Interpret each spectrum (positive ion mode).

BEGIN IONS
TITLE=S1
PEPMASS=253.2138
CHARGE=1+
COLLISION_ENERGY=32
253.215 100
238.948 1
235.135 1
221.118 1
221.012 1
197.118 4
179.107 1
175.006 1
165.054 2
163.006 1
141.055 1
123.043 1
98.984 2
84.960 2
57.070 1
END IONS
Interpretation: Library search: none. No formula scored well. Low-mass fragments fit 57.070 C4H9+. RT 13.8 min.

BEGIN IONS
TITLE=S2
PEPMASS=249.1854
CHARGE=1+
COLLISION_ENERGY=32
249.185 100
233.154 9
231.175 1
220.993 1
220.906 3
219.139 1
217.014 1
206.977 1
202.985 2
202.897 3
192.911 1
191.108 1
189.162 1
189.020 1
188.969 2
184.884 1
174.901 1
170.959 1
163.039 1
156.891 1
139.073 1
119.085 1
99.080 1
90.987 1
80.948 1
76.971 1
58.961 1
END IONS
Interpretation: Ion formula C16H25O2+; adduct and structure open. A better scan would help confirm this. The spectrum may be mixed. RT 13.8 min.

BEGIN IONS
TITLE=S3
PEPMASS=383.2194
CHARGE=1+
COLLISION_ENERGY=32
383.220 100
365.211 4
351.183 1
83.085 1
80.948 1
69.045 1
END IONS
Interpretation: Ion formula C22H32NaO4+; adduct and structure open. Another ion of the same compound would help confirm this. RT 13.8 min.

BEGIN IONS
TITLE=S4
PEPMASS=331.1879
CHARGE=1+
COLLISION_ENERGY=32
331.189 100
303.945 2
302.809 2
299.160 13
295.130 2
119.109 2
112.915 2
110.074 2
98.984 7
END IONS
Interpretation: Ion formula probably C18H28NaO4+. A better scan would help confirm this. RT 13.8 min.

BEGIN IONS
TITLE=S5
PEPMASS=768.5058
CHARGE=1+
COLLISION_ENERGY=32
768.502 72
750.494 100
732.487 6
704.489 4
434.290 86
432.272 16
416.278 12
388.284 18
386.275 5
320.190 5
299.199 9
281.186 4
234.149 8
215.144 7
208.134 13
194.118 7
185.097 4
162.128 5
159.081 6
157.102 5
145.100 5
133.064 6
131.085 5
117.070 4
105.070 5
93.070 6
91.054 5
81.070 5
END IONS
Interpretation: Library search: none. No formula scored well. Losses from the precursor: H2O to 750.494. Low-mass fragments fit 162.128 C11H16N+, 157.102 C12H13+, 105.070 C8H9+, 93.070 C7H9+, 81.070 C6H9+. RT 13.8 min.

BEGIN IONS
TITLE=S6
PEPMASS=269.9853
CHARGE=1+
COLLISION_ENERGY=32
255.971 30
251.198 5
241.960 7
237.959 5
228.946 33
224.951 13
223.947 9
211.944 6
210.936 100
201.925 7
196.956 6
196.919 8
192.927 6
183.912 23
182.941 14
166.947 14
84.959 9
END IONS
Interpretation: Likely inorganic or metal-containing ion. Estimated probability 0.80. RT 13.8 min.

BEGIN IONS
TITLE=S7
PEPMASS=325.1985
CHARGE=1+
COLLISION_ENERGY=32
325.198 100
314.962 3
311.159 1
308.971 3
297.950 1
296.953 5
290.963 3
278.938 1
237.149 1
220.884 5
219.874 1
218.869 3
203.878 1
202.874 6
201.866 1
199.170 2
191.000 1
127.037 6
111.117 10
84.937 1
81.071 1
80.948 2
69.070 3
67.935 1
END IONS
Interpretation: Fragment formulas: 199.170 C12H23O2+, 127.037 C4H8NaO3+, 111.117 C8H15+, 69.070 C5H9+. C16H30NaO5+; most likely C16H30O5 as [M+Na]+. No structure assigned. RT 13.8 min.

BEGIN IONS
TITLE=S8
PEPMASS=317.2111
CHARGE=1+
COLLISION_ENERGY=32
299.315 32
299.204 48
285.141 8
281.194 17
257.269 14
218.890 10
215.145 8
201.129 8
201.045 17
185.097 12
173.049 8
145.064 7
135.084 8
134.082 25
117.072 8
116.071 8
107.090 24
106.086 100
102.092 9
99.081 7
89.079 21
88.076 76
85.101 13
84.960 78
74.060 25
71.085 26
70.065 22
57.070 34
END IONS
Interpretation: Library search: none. No formula scored well. Low-mass fragments fit 106.086 C4H12NO2+, 88.076 C4H10NO+, 74.060 C3H8NO+, 71.085 C5H11+, 57.070 C4H9+. The spectrum may be mixed. RT 13.8 min.

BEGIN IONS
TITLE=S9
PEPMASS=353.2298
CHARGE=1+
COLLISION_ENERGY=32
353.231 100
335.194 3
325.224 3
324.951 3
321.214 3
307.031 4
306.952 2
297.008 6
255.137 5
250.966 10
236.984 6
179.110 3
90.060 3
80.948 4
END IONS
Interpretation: Ion formula probably C18H34NaO5+. Another ion of the same compound would help confirm this. RT 13.8 min.

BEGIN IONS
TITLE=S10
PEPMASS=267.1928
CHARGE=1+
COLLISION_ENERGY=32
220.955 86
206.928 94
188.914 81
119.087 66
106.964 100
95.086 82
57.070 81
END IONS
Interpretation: Likely inorganic or metal-containing ion. A better scan would help confirm this. Estimated probability 0.78. RT 13.8 min.

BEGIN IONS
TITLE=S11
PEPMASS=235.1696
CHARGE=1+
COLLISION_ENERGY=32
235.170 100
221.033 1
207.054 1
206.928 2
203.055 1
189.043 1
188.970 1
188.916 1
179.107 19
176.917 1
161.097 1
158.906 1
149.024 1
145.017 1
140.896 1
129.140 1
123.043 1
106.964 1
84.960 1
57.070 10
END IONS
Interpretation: C15H23O2+; most likely C15H22O2 as [M+H]+. No structure assigned. A better scan would help confirm this. Estimated probability 0.73. RT 13.8 min.

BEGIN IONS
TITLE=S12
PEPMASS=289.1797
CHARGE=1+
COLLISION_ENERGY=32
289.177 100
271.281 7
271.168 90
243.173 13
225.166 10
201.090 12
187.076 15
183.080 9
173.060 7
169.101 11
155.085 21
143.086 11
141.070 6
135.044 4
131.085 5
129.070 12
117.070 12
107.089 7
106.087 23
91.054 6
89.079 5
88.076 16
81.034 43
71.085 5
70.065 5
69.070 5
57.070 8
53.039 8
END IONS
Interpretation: Ion formula C18H25O3+; adduct and structure open. The spectrum may be mixed. RT 13.8 min.

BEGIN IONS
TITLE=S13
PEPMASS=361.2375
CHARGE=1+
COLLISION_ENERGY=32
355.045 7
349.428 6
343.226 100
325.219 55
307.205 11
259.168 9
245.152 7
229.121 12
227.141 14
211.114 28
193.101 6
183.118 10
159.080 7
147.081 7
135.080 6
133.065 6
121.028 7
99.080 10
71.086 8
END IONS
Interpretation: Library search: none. No formula scored well. Losses from the precursor: H2O to 343.226, 3 H2O to 307.205. Low-mass fragments fit 135.080 C9H11O+, 99.080 C6H11O+, 71.086 C5H11+. RT 13.8 min.

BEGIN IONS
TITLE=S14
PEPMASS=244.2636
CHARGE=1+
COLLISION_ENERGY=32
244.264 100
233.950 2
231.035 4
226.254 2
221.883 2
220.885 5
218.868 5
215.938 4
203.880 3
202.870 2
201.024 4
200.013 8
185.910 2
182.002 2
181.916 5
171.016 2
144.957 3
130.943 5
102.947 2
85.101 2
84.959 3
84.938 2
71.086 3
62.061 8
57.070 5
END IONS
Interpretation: C15H34NO+; most likely C15H33NO as [M+H]+. No structure assigned. RT 13.8 min.

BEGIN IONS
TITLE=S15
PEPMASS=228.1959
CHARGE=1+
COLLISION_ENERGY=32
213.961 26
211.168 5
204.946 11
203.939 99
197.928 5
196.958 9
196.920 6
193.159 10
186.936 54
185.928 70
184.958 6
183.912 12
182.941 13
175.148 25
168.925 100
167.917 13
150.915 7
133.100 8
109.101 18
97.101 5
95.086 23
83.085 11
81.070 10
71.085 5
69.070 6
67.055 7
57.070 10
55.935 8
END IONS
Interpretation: Ion formula probably C13H26NO2+. This spectrum alone may not be enough to confirm it. Some main peaks are unassigned, so the spectrum may be mixed. The spectrum may be mixed. RT 13.8 min.

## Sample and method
Sample origin: Homo sapiens
Acquired on: Thermo Q Exactive HF-X Orbitrap
Birth outcome: Live birth
Clinical group: low semen quality
Material: seminal plasma
Sample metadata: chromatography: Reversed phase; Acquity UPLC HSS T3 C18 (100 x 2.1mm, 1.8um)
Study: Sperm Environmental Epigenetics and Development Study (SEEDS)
